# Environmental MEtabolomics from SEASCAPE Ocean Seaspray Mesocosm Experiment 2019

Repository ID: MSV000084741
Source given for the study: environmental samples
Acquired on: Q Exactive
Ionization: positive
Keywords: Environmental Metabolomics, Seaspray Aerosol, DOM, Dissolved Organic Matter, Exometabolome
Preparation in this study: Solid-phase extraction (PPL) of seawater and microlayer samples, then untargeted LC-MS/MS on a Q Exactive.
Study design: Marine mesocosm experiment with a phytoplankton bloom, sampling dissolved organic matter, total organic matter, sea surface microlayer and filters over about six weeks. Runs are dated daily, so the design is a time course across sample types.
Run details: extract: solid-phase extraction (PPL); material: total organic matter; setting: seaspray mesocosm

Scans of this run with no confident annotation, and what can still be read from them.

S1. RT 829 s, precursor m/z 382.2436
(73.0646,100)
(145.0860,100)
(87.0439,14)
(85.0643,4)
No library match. Formula candidates: C17H36NO8+, score 0.90. Top candidate: [M+NH4]+ of C17H32O8. If C17H36NO8+: fragments: 145.0860 C7H13O3+, 87.0439 C4H7O2+, 73.0646 C4H9O+.

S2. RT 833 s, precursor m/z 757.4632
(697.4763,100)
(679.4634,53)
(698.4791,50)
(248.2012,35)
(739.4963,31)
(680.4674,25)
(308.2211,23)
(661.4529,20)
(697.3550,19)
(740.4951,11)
Tentative composition C42H65N2O10+. This scan alone may not settle the call.

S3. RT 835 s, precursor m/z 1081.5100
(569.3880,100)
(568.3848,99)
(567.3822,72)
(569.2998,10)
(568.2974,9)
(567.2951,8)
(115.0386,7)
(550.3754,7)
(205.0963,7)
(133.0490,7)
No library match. No confident formula. Low-mass fragments fit 115.0386 C5H7O3+.

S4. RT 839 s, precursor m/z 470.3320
(145.0860,100) <C7H13O3+>
(73.0646,80) <C4H9O+>
(59.0490,14) <C3H7O+>
(131.0702,13) <C6H11O3+>
(87.0439,11) <C4H7O2+>
(117.0909,9) <C6H13O2+>
C22H48NO9+; most likely C22H44O9 as [M+NH4]+. No structure assigned.

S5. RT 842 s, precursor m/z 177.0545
(149.0235,100) <C8H5O3+ (loss of C2H4)>
(149.0962,28)
(159.0806,22)
(131.0854,21)
(135.0806,20)
(117.0697,19)
(159.1173,16)
(121.0648,13) <C8H9O+ (loss of C2O2)>
(121.1012,12)
(107.0853,11)
Tentatively Monoethyl phthalate, CCOC(=O)c1ccccc1C(=O)O (C10H10O4, [M+H-H2O]+).
Possible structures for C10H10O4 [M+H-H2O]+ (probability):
  0.63 Monoethyl phthalate, CCOC(=O)c1ccccc1C(=O)O
  0.37 not listed

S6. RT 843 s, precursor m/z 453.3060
(73.0646,100) <C4H9O+>
(145.0859,72) <C7H13O3+>
(150.0914,38)
(87.0439,17) <C4H7O2+>
(284.0916,7)
(316.1175,6)
(230.0810,5)
(242.0807,5)
(59.0490,5) <C3H7O+>
(379.1692,3)
Tentative composition C22H45O9+. Another ion of the same compound would help confirm this.

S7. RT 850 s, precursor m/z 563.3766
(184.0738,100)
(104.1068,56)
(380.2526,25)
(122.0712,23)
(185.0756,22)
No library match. No confident formula. Low-mass fragments fit 122.0712 C6H8N3+, 104.1068 C5H14NO+. Commonly read as 104.1068 (choline), though other structures fit.

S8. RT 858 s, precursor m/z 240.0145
(179.9938,100) <C8H6NS2+ (piece *CSc1nc2ccccc2s1)>
(207.9886,99) <C9H6NOS2+ (loss of CH4O)>
(240.0150,29) <precursor>
(198.0044,7) <C8H8NOS2+ (loss of C2H2O)>
(208.9916,6)
(180.9969,5)
[M+H]+ of C10H9NO2S2, probably methyl 2-(1,3-benzothiazol-2-ylsulfanyl)acetate, COC(=O)CSc1nc2ccccc2s1. Likely class: Benzothiazoles.
Possible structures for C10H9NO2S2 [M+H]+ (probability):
  0.80 methyl 2-(1,3-benzothiazol-2-ylsulfanyl)acetate, COC(=O)CSc1nc2ccccc2s1
  0.20 not listed

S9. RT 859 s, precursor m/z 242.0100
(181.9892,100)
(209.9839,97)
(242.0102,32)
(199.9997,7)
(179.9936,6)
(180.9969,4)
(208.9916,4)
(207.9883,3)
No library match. No confident formula. Losses from the precursor: CH4O to 209.9839, C2H4O2 to 181.9892.

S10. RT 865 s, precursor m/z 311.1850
(219.1377,100) <C14H19O2+ (loss of C3H8O3)>
(115.0751,84) <C6H11O2+ (loss of C11H16O3)>
(191.1065,80) <C12H15O2+ (loss of C5H12O3)>
(129.0544,72) <C6H9O3+ (loss of C11H18O2)>
(201.1273,68) <C14H17O+ (loss of C3H10O4)>
(247.1328,35) <C15H19O3+ (loss of C2H8O2)>
(101.0594,25) <C5H9O2+>
(173.1322,24) <C13H17+ (loss of C4H10O5)>
(145.1010,23) <C11H13+ (loss of C6H14O5)>
(135.0803,23) <C9H11O+ (loss of C8H16O4)>
C17H27O5+; most likely C17H26O5 as [M+H]+. No structure assigned.

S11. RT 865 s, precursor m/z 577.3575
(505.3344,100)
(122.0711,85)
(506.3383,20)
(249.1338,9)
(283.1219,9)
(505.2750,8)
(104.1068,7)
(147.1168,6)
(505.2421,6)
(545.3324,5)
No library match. No confident formula. Low-mass fragments fit 147.1168 C11H15+, 122.0711 C6H8N3+, 104.1068 C5H14NO+.

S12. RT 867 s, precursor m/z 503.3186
(503.3193,100) <precursor>
(305.1571,30) <C12H26NaO7+ (loss of C12H22O2)>
(319.1366,3) <C12H24NaO8+ (loss of C12H24O)>
(306.1613,2)
(485.3098,2)
C24H48NaO9+; most likely C24H48O9 as [M+Na]+. No structure assigned. This scan alone may not settle the call.

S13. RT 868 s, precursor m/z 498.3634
(89.0597,100) <C4H9O2+>
(133.0861,98) <C6H13O3+>
(196.1335,42) <C11H18NO2+>
(225.1850,26) <C14H25O2+>
(163.1482,25) <C12H19+>
(283.1756,20) <C12H27O7+>
(177.1124,14) <C8H17O4+>
(181.1587,12) <C12H21O+>
(184.0739,9)
(480.2888,8)
Tentative composition C24H52NO9+.

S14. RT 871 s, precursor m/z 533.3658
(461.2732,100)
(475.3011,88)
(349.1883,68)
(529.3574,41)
The ion is C26H54NaO9+. Another ion of the same compound would help confirm this.

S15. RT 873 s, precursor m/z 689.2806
(267.1130,100) <C16H15N2O2+>
(285.1235,30) <C16H17N2O3+>
(254.1049,22) <C15H14N2O2+•>
(339.0979,17) <C18H15N2O5+>
(241.1342,11) <C15H17N2O+>
(399.1188,11) <C20H19N2O7+>
(284.1158,10) <C16H16N2O3+•>
(299.1391,9) <C17H19N2O3+>
(326.0912,5) <C20H12N3O2+>
(220.0594,5) <C11H10NO4+>
Tentative composition C36H41N4O10+.

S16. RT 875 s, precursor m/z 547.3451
(547.3458,100) <precursor>
(349.1836,32) <C14H30NaO8+ (loss of C12H22O2)>
(363.1653,2)
(529.3434,2)
(379.2265,2)
(173.0943,2)
(109.0645,2) <C7H9O+>
(149.0953,2) <C10H13O+>
C26H52NaO10+; most likely C26H52O10 as [M+Na]+. No structure assigned.

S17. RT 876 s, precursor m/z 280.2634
(280.2639,100) <precursor>
(250.2534,14) <C17H32N+ (loss of CH2O)>
(262.2534,11) <C18H32N+ (loss of H2O)>
(238.1078,10)
(95.0854,9) <C7H11+ (loss of C11H23NO)>
(81.0698,7) <C6H9+ (loss of C12H25NO)>
(83.0854,5) <C6H11+ (loss of C12H23NO)>
(109.1012,4) <C8H13+ (loss of C10H21NO)>
(93.0699,4) <C7H9+ (loss of C11H25NO)>
(67.0541,4) <C5H7+>
A weak lead: SPB 18:2;O2, C18H35NO2, [M+H-H2O]+.

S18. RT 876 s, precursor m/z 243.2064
(114.0548,100) <C5H8NO2+ (loss of C8H19N)>
(156.1383,14) <C9H18NO+ (loss of C4H9NO)>
(226.0810,11)
(70.0285,7) <C3H4NO+ (loss of C10H23NO)>
(57.0697,5) <C4H9+ (loss of C9H18N2O2)>
(243.2067,4) <precursor>
Tentatively N,N-dibutylmorpholine-4-carboxamide, CCCCN(CCCC)C(=O)N1CCOCC1 (C13H26N2O2, [M+H]+).
Possible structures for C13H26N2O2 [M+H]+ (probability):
  0.52 N,N-dibutylmorpholine-4-carboxamide, CCCCN(CCCC)C(=O)N1CCOCC1
  0.48 not listed

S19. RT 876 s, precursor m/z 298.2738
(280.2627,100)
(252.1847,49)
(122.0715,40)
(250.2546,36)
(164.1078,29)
C18H36NO2+; most likely C18H35NO2 as [M+H]+. No structure assigned.

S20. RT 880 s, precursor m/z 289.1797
(149.0598,100) <C9H9O2+ (loss of C9H16O)>
(271.1693,82) <C18H23O2+ (loss of H2O)>
(289.1812,62) <precursor>
(185.0812,53)
(191.1067,36) <C12H15O2+ (loss of C6H10O)>
(157.1012,28) <C12H13+ (loss of C6H12O3)>
(127.0389,21) <C6H7O3+ (loss of C12H18)>
(149.0961,19) <C10H13O+ (loss of C8H12O2)>
(177.0912,18) <C11H13O2+ (loss of C7H12O)>
(229.1581,17) <C16H21O+ (loss of C2H4O2)>
C18H25O3+; most likely C18H24O3 as [M+H]+. No structure assigned.

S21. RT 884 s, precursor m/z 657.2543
(267.1128,100) <C16H15N2O2+>
(285.1232,33) <C16H17N2O3+>
(254.1050,30) <C15H14N2O2+•>
(284.1154,18) <C16H16N2O3+•>
(339.0974,17) <C18H15N2O5+>
(212.1069,10) <C14H14NO+>
(241.1336,9) <C15H17N2O+>
(399.1174,7) <C20H19N2O7+>
(326.0899,6)
(239.1173,4) <C15H15N2O+>
Tentative composition C35H37N4O9+.

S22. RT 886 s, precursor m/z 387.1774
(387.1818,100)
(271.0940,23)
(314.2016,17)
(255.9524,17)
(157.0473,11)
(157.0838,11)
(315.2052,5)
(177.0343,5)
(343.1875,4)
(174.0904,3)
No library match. No confident formula. Losses from the precursor: CO2 to 343.1875.

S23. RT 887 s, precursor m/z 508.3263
(104.1068,100) <C5H14NO+>
(132.1018,30) <C6H14NO2+>
(178.1071,8) <C7H16NO4+>
(86.0961,5) <C5H12N+>
Likely CCC=CCC=CCC=CCC=CCC=CCC(=O)OCC(O)COC(OCC[N+](C)(C)C)C(=O)[O-] or a close isomer (C28H45NO7, [M+H]+).
Possible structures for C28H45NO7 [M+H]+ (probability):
  0.71 CCC=CCC=CCC=CCC=CCC=CCC(=O)OCC(O)COC(OCC[N+](C)(C)C)C(=O)[O-]
  0.29 not listed

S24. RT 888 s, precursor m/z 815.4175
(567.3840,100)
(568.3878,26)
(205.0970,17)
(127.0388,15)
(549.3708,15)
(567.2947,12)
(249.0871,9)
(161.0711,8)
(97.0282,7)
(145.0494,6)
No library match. No confident formula. Low-mass fragments fit 145.0494 C6H9O4+, 127.0388 C6H7O3+, 97.0282 C5H5O2+.

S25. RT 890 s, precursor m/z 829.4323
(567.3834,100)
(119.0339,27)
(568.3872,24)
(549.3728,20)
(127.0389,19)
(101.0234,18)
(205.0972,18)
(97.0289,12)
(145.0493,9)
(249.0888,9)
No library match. No confident formula. Low-mass fragments fit 145.0493 C6H9O4+, 127.0389 C6H7O3+, 119.0339 C4H7O4+, 101.0234 C4H5O3+.

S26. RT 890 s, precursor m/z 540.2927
(262.2529,100) <C18H32N+>
(94.0649,33) <C6H8N+>
(184.0731,12) <C5H15NO4P+>
(280.2632,9) <C18H34NO+>
(119.0854,8) <C9H11+>
(133.1012,6) <C10H13+>
(80.0492,6) <C5H6N+>
(105.0697,6) <C8H9+>
(93.0697,5) <C7H9+>
(81.0697,5) <C6H9+>
Tentative composition C24H47NO10P+.

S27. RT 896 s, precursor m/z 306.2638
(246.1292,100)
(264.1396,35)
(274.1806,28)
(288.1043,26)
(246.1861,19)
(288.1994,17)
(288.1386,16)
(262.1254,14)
Tentative composition C16H36NO4+. This scan alone may not settle the call.

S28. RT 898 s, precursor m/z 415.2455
(143.0105,100) <C2H8O5P+>
(199.0731,44) <C6H16O5P+>
(217.1046,39)
(98.9839,39) <H4O4P+>
(243.0993,34) <C8H20O6P+ (loss of C10H20O2)>
(101.0961,31) <C6H13O+>
(124.9998,27) <C2H6O4P+>
(83.0855,26) <C6H11+>
(57.0697,22) <C4H9+>
(55.0541,18) <C4H7+>
C18H40O8P+; most likely C18H39O8P as [M+H]+. No structure assigned. Likely class: Organic phosphoric acids and derivatives.
Possible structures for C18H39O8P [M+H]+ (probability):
  0.30 bis(2-butoxyethyl) 2-(3-hydroxybutoxy)ethyl phosphate, CCCCOCCOP(=O)(OCCOCCCC)OCCOCCC(C)O
  0.06 bis(2-butoxyethyl) 2-(2-hydroxybutoxy)ethyl phosphate, CCCCOCCOP(=O)(OCCOCCCC)OCCOCC(O)CC (in silico)
  0.05 bis(2-butoxyethyl) 2-(4-hydroxybutoxy)ethyl phosphate, CCCCOCCOP(=O)(OCCOCCCC)OCCOCCCCO
  0.05 bis(2-butoxyethyl) 2-(1-hydroxybutoxy)ethyl phosphate, CCCCOCCOP(=O)(OCCOCCCC)OCCOC(O)CCC
  0.54 not listed

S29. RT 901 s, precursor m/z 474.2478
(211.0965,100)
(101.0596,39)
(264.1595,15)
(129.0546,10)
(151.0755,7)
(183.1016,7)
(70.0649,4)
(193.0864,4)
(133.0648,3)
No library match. Formula candidates: C26H36NO7+, score 0.73. If C26H36NO7+: peaks explained: 264.1595 C15H22NO3+, 211.0965 C11H15O4+, 183.1016 C10H15O3+, 151.0755 C9H11O2+, 129.0546 C6H9O3+, 101.0596 C5H9O2+, 70.0649 C4H8N+.

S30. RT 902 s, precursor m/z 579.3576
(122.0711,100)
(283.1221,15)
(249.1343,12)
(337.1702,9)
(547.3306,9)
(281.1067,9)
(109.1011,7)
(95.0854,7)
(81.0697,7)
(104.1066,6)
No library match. Formula candidates: C30H51N4O5S+, score 0.12. Low-mass fragments fit 122.0711 C6H8N3+, 109.1011 C8H13+, 104.1066 C5H14NO+, 95.0854 C7H11+, 81.0697 C6H9+.

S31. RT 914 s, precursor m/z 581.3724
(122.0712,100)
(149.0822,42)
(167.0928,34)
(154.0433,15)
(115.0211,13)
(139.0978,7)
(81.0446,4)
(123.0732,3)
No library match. Formula candidates: C30H53N4O5S+, score 0.42. Low-mass fragments fit 167.0928 C7H11N4O+, 149.0822 C7H9N4+, 139.0978 C6H11N4+, 122.0712 C6H8N3+.

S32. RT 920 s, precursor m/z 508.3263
(104.1068,100) <C5H14NO+>
(132.1018,27) <C6H14NO2+>
(508.3255,15) <precursor>
(86.0961,3)
Likely CCC=CCC=CCC=CCC=CCC=CCC(=O)OCC(O)COC(OCC[N+](C)(C)C)C(=O)[O-] or a close isomer (C28H45NO7, [M+H]+).
Possible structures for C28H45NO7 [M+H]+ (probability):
  0.71 CCC=CCC=CCC=CCC=CCC=CCC(=O)OCC(O)COC(OCC[N+](C)(C)C)C(=O)[O-]
  0.29 not listed

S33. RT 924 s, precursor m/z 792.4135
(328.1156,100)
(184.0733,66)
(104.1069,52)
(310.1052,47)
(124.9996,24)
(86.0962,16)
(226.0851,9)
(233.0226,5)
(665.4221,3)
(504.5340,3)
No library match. No confident formula. Low-mass fragments fit 104.1069 C5H14NO+, 86.0962 C5H12N+. Commonly read as 104.1069 (choline), though other structures fit.

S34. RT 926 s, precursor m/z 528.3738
(145.0860,100) <C7H13O3+>
(73.0646,82) <C4H9O+>
(59.0490,19) <C3H7O+>
(87.0439,14) <C4H7O2+>
(117.0909,9) <C6H13O2+>
(131.0701,5) <C6H11O3+>
C25H54NO10+; most likely C25H50O10 as [M+NH4]+. No structure assigned.
